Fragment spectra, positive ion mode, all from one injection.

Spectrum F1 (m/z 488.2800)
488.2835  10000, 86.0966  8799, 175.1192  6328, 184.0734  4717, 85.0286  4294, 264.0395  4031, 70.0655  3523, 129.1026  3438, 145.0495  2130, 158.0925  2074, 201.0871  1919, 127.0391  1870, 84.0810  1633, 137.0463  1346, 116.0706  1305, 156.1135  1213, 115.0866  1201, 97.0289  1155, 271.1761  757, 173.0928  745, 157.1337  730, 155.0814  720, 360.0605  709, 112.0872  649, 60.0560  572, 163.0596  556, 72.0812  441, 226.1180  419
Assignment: Small ions: 173.0928 C7H13N2O3+, 158.0925 C6H12N3O2+, 157.1337 C8H17N2O+, 156.1135 C7H14N3O+, 155.0814 C7H11N2O2+, 137.0463 C5H5N4O+, 129.1026 C6H13N2O+, 127.0391 C6H7O3+, 116.0706 C5H10NO2+, 115.0866 C5H11N2O+, 112.0872 C5H10N3+, 97.0289 C5H5O2+, 86.0966 C5H12N+, 85.0286 C4H5O2+, 84.0810 C5H10N+, 72.0812 C4H10N+, 70.0655 C4H8N+. Commonly read as 84.0810 (lysine or pipecolate immonium), 70.0655 (proline immonium), though other structures fit. It comes off at 21 s.

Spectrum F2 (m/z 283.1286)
74.0604  10000 "C3H8NO+", 182.0815  4839 "C9H12NO3+", 136.0759  3853 "C8H10NO+", 165.0550  2595 "C9H9O3+", 283.1273  939 "precursor", 237.1238  920 "C12H17N2O3+ loss of CH2O2", 56.0500  815 "C3H6N+", 170.0926  645, 110.0713  572, 152.0571  482, 150.0779  471, 120.0807  435 "C8H10N+", 58.0657  382, 265.1176  374, 84.0446  356, 121.0844  325
Assignment: [M+H]+ of C13H18N2O5; probably Thr-Tyr, CC(O)C(N)C(=O)NC(Cc1ccc(O)cc1)C(=O)O or a near isomer. Class: Carboxylic acids and derivatives. Estimated probability 0.76. It comes off at 23 s.
Possible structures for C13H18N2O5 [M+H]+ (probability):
- Thr-Tyr, CC(O)C(N)C(=O)NC(Cc1ccc(O)cc1)C(=O)O 0.76
- not listed 0.24

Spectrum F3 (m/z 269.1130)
137.0459  10000, 110.0714  8945, 182.0814  8208 "C9H12NO3+ loss of C3H5NO2", 136.0758  6099 "C8H10NO+", 60.0449  5698 "C2H6NO+", 165.0549  4973 "C9H9O3+", 223.1081  2505 "C11H15N2O3+ loss of CH2O2", 136.0620  2495, 156.0770  2493, 269.1134  1154 "precursor", 251.1499  893, 223.1553  681, 123.0440  591 "C7H7O2+", 147.0442  495 "C9H7O2+", 178.0861  476 "C10H12NO2+ loss of C2H5NO3", 119.0494  406 "C8H7O+", 87.0555  388, 251.1036  376, 138.0664  370, 86.0966  367, 120.0810  338, 121.0845  333, 166.0599  320
Assignment: [M+H]+ of C12H16N2O5; a weak lead is Ser-Tyr, NC(CO)C(=O)NC(Cc1ccc(O)cc1)C(=O)O or something close to it. Class: Carboxylic acids and derivatives. Estimated probability 0.56. It comes off at 22 s.
Possible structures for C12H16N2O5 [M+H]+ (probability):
- Ser-Tyr, NC(CO)C(=O)NC(Cc1ccc(O)cc1)C(=O)O 0.56
- not listed 0.44

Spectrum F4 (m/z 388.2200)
86.0966  10000 "C5H12N+", 129.1024  3027 "C6H13N2O+", 131.1181  2698 "C6H15N2O+", 147.0765  2605 "C5H11N2O3+", 242.1502  2449 "C11H20N3O3+", 130.0502  2079 "C5H8NO3+", 84.0810  1891 "C5H10N+", 84.0446  1506 "C4H6NO+", 70.0655  1214 "C4H8N+", 225.1236  1096 "C11H17N2O3+", 72.0811  1056 "C4H10N+", 175.1190  970 "C6H15N4O2+", 258.1077  766, 208.0975  718 "C11H14NO3+", 197.1286  685 "C10H17N2O2+", 257.1251  648 "C10H17N4O4+", 101.0714  616 "C4H9N2O+", 241.0827  558 "C10H13N2O5+", 110.0714  547 "C5H8N3+", 130.0864  498 "C6H12NO2+", 129.0659  489 "C5H9N2O2+", 196.1443  488 "C10H18N3O+", 83.0607  338, 240.0982  338
Assignment: [M+H]+ of C16H29N5O6; a weak lead is Leu-Gln-Gln, CC(C)CC(N)C(=O)NC(CCC(N)=O)C(=O)NC(CCC(N)=O)C(=O)O or something close to it. Class: Polypeptides. Estimated probability 0.52. It comes off at 22 s.
Possible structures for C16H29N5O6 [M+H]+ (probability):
- Leu-Gln-Gln, CC(C)CC(N)C(=O)NC(CCC(N)=O)C(=O)NC(CCC(N)=O)C(=O)O 0.18
- not listed 0.82

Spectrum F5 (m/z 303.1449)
110.0714  10000 "C5H8N3+", 156.0770  1274 "C6H10N3O2+", 70.0655  1027 "C4H8N+", 175.1192  825, 303.1452  789 "precursor", 285.1353  713 "C15H17N4O2+ loss of H2O", 86.0966  602 "C5H12N+", 257.1399  459 "C14H17N4O+ loss of CH2O2", 138.0664  454 "C6H8N3O+", 116.0706  383, 84.0810  358, 129.1025  314, 60.0561  310, 83.0606  306, 72.0812  303
Assignment: [M+H]+ of C15H18N4O3; a weak lead is Histidinyl-Phenylalanine, NC(Cc1cnc[nH]1)C(=O)NC(Cc1ccccc1)C(=O)O or something close to it. Class: Carboxylic acids and derivatives. Estimated probability 0.52. It comes off at 24 s.
Possible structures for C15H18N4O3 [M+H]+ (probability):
- Histidinyl-Phenylalanine, NC(Cc1cnc[nH]1)C(=O)NC(Cc1ccccc1)C(=O)O 0.34
- Phe-his, NC(Cc1ccccc1)C(=O)NC(Cc1cnc[nH]1)C(=O)O 0.05
- not listed 0.61

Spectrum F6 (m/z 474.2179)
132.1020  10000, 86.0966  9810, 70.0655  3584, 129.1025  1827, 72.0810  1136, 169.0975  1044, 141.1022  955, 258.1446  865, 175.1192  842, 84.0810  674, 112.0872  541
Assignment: Small ions: 169.0975 C8H13N2O2+, 141.1022 C7H13N2O+, 132.1020 C6H14NO2+, 129.1025 C6H13N2O+, 112.0872 C5H10N3+, 86.0966 C5H12N+, 84.0810 C5H10N+, 72.0810 C4H10N+, 70.0655 C4H8N+. Commonly read as 86.0966 (leucine or isoleucine immonium), 70.0655 (proline immonium), though other structures fit. It comes off at 21 s.

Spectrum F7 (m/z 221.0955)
150.0585  10000 "C5H12NO2S+ loss of C3H5NO", 104.0530  7339 "C4H10NS+", 72.0811  5635 "C4H10N+", 74.0604  3367 "C3H8NO+", 56.0501  3113 "C3H6N+", 133.0319  3035 "C5H9O2S+ loss of C3H8N2O", 197.9521  2776, 86.0965  2600 "C5H12N+", 127.0869  2325 "C6H11N2O+ loss of C2H6O2S", 60.0450  2247 "C2H6NO+", 173.0924  1591 "C7H13N2O3+ loss of CH4S", 175.0868  1530, 215.9630  1338, 85.0285  1287 "C4H5O2+", 70.0657  1238 "C4H8N+", 120.0657  966 "C4H10NO3+", 84.0810  939 "C5H10N+", 87.1001  873, 221.0952  851 "precursor", 158.0610  809, 87.0329  786, 162.9560  784, 136.0760  715 "C8H10NO+ loss of H7NO2S", 130.0499  690 "C5H8NO3+ loss of C3H9NS", 102.0551  663 "C4H8NO2+", 121.0649  637 "C8H9O+", 84.9599  598, 61.0112  593 "C2H5S+"
Assignment: [M+H]+ of C8H16N2O3S; a weak lead is Alanyl-methionine, CSCCC(NC(=O)C(C)N)C(=O)O or something close to it. Class: Carboxylic acids and derivatives. Estimated probability 0.54. It comes off at 22 s.
Possible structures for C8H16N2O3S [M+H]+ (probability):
- Alanyl-methionine, CSCCC(NC(=O)C(C)N)C(=O)O 0.54
- not listed 0.46

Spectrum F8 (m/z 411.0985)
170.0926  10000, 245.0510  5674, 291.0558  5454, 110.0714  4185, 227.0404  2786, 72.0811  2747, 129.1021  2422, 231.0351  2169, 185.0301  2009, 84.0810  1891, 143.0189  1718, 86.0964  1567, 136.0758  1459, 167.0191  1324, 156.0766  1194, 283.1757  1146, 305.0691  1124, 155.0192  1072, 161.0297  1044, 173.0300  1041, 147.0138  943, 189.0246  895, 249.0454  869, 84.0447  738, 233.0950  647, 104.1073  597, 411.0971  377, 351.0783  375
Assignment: Losses from the precursor: C6H12O6 to 231.0351. Small ions: 170.0926 C7H12N3O2+, 156.0766 C6H10N3O2+, 136.0758 C8H10NO+, 129.1021 C6H13N2O+, 110.0714 C5H8N3+, 104.1073 C5H14NO+, 86.0964 C5H12N+, 84.0810 C5H10N+, 84.0447 C4H6NO+, 72.0811 C4H10N+. Commonly read as 110.0714 (histidine immonium), 86.0964 (leucine or isoleucine immonium), 84.0810 (lysine or pipecolate immonium), though other structures fit. Candidate ion formulas, none certain: C12H19N4O12+ (90% of fragment height). It comes off at 22 s.

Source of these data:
Organism: Mus musculus
Mass spectrometer: Q Exactive
Study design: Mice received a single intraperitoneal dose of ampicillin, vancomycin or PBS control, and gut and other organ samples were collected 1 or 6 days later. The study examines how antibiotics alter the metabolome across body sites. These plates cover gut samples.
Sample: method: reverse phase C18, positive ESI, Q Exactive; material: stomach; extract: methanol-water (1:1)
Dataset: ABX 3D Mouse Plates 1-16
MassIVE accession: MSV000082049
